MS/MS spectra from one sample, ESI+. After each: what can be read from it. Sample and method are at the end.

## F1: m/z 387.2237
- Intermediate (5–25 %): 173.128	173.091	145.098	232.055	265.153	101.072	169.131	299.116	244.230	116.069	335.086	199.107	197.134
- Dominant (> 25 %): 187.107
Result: By mass alone: 101.072 C4H9N2O+. Formula: undetermined. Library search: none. RT = 80 s

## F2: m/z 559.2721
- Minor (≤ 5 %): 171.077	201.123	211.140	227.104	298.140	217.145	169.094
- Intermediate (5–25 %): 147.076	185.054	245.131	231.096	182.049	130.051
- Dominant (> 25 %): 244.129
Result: By mass alone: 147.076 C5H11N2O3+, 130.051 C5H8NO3+. Formula: undetermined. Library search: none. RT = 86 s

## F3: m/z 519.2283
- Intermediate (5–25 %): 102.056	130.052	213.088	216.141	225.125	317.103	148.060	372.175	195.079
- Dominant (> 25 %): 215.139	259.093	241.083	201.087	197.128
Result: By mass alone: 102.056 C4H8NO2+. Formula: undetermined. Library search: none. RT = 98 s

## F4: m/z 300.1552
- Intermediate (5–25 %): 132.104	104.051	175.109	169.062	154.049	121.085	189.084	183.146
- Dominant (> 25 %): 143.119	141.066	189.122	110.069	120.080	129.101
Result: Formula: undetermined. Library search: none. RT = 142 s

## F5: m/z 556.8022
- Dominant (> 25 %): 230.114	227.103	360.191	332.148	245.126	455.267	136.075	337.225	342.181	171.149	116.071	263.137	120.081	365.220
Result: By mass alone: 120.081 C8H10N+, 116.071 C5H10NO2+. Formula: undetermined. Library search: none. RT = 215 s

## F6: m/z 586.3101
- Dominant (> 25 %): 301.149	337.222	365.217	284.123 [C12H18N3O5+]	235.145 [C13H19N2O2+]	136.076 [C8H10NO+]	183.149 [C10H19N2O+]	229.157	212.102 [C9H14N3O3+]	302.135 [C12H20N3O6+]	213.085	581.340	230.116	155.083
Result: Tentative composition C26H44N5O10+. This spectrum alone may not be enough to confirm it. (p = 0.60). RT = 221 s

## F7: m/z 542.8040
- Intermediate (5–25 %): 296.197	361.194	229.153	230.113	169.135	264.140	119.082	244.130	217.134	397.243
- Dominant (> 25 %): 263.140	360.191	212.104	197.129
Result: By mass alone: 169.135 C9H17N2O+. Formula: undetermined. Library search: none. RT = 222 s

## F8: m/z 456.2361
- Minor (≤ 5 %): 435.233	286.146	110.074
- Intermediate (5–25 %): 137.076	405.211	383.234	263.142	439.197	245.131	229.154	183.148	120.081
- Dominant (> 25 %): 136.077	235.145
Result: By mass alone: 136.077 C8H10NO+, 120.081 C8H10N+. Formula: undetermined. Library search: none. RT = 230 s

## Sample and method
Acquired on: maXis
Study design: Oculina patagonica corals and the pathogens Vibrio mediterranei and Vibrio coralliilyticus were studied alone and together, in petri-dish cultures and in coral experiments at 20 and 28 °C. Corals were uninfected, infected, or exposed to vibrios enclosed in dialysis membranes. The aim was to see how Vibrio competition changes coral metabolomes.
Sample: run type: medium control; method: C18 reversed phase, ESI positive, maXis Q-TOF
Project: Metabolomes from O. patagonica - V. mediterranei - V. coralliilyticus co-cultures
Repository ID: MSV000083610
